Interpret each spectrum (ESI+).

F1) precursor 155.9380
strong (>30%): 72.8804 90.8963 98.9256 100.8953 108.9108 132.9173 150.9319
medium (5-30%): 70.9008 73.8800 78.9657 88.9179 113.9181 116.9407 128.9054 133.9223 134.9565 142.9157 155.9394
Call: Likely inorganic or metal-containing ion. Retention time: 0.1 min.

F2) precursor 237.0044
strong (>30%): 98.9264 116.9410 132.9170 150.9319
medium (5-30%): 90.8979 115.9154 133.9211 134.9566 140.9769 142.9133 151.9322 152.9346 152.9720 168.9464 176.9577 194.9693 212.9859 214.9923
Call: Likely inorganic or metal-containing ion. Retention time: 0.2 min.

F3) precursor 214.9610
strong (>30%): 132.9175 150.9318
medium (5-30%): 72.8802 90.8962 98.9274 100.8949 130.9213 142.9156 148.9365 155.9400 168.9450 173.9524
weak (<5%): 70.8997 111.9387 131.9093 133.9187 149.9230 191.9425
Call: Likely inorganic or metal-containing ion. Retention time: 0.2 min.

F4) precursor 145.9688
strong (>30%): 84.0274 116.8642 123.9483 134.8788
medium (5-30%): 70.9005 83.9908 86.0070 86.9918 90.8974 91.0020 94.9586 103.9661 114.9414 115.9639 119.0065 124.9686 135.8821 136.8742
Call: Likely inorganic or metal-containing ion. Retention time: 0.3 min.

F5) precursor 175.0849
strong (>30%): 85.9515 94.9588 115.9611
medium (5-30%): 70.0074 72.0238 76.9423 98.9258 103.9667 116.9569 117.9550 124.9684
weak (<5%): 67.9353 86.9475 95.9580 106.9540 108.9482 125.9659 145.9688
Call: Likely inorganic or metal-containing ion. Retention time: 0.3 min.

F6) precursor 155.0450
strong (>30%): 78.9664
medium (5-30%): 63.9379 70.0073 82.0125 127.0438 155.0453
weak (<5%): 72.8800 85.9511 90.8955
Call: Likely inorganic or metal-containing ion. Retention time: 0.4 min.

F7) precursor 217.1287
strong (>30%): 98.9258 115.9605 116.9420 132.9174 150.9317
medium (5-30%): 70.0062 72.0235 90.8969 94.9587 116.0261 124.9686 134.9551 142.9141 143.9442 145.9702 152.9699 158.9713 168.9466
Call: Likely inorganic or metal-containing ion. Retention time: 0.5 min.

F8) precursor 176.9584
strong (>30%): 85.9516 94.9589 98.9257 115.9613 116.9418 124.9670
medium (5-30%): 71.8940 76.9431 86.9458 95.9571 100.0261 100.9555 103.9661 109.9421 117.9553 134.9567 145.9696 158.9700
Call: Likely inorganic or metal-containing ion. Retention time: 0.7 min.

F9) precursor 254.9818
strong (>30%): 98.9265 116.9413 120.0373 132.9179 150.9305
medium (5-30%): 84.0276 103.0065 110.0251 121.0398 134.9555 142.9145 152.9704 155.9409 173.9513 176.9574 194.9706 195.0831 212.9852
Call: Likely inorganic or metal-containing ion. Retention time: 0.7 min.

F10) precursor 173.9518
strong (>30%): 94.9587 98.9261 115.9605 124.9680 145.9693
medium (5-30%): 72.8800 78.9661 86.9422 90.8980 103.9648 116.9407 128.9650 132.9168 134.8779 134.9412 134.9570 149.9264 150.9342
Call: Likely inorganic or metal-containing ion. Retention time: 0.7 min.

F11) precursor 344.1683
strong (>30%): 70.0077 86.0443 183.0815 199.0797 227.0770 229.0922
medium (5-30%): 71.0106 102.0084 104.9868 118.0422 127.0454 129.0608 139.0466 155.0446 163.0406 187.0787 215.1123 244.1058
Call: No formula scored well. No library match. Retention time: 0.7 min.

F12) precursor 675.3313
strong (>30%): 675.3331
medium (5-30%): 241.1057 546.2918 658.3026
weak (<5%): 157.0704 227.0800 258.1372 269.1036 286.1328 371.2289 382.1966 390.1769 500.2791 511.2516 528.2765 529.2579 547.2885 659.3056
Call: Precursor loses NH3 to 658.3026. Tentative formulas, best first: C38H47N2O9+ (score 0.26, explains 92%). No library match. Retention time: 0.7 min.

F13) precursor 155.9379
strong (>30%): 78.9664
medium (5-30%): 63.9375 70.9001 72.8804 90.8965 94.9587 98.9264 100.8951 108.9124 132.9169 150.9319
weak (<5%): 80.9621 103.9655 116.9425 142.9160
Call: Likely inorganic or metal-containing ion. Retention time: 0.9 min.

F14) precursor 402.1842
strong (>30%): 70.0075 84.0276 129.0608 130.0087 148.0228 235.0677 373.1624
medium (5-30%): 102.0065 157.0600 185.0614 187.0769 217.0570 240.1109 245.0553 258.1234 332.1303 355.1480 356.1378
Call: No formula scored well. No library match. Retention time: 0.9 min.

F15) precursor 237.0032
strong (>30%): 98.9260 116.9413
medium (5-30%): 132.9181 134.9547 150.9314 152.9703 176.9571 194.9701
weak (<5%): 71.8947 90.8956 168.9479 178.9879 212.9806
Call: Likely inorganic or metal-containing ion. Retention time: 1.1 min.

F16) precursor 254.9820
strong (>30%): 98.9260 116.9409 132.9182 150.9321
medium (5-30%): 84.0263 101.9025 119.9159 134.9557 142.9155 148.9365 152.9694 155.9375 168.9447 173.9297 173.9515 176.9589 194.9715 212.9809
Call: Likely inorganic or metal-containing ion. Retention time: 1.3 min.

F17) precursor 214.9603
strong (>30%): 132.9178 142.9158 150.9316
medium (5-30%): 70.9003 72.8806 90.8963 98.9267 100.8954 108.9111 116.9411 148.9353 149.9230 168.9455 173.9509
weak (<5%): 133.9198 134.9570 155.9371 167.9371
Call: Likely inorganic or metal-containing ion. Retention time: 1.3 min.

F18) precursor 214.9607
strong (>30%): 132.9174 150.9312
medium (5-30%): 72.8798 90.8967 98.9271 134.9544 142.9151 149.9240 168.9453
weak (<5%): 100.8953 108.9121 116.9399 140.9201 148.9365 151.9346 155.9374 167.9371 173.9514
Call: Likely inorganic or metal-containing ion. Retention time: 1.6 min.

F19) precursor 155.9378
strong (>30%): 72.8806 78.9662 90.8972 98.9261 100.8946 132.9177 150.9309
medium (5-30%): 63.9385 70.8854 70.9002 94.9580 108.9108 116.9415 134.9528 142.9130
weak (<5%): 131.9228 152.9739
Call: Likely inorganic or metal-containing ion. Retention time: 1.7 min.

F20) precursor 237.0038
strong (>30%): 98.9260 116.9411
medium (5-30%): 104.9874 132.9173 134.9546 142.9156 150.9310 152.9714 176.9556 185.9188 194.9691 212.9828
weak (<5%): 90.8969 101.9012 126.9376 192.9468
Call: Likely inorganic or metal-containing ion. Retention time: 1.8 min.

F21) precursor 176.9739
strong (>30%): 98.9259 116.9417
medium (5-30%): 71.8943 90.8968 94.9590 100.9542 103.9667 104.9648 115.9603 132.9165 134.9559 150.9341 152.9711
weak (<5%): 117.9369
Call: Likely inorganic or metal-containing ion. Retention time: 2.1 min.

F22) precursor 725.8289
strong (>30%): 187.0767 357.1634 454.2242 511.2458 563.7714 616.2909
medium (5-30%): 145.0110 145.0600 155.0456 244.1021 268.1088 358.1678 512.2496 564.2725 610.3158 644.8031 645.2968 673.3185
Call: Precursor loses C6H10O5 to 563.7714. No formula scored well. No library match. Retention time: 2.2 min.

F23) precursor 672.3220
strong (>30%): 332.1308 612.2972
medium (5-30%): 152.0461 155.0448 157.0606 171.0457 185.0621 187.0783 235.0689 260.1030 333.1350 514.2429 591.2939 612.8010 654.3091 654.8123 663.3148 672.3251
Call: Precursor loses C2H4O2 to 612.2972. No formula scored well. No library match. Retention time: 2.4 min.

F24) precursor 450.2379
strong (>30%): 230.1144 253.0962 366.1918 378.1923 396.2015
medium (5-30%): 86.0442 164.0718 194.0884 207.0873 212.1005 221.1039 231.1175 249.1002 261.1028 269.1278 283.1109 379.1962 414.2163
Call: Precursor loses 2 H2O to 414.2163. No formula scored well. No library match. Retention time: 2.4 min.

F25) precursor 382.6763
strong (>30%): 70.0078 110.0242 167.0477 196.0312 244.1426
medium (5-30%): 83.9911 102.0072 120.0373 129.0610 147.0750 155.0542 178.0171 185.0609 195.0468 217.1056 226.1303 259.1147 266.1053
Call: No formula scored well. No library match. Retention time: 2.5 min.

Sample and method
Acquired on: impact HD
Study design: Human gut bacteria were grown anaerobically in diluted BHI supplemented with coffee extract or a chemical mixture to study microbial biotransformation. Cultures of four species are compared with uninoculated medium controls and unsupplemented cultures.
Run type: medium control
Time: 48 h
Treatment: coffee extract
Medium: diluted BHI
Setting: anaerobic
Extract: 50% methanol-water
Project: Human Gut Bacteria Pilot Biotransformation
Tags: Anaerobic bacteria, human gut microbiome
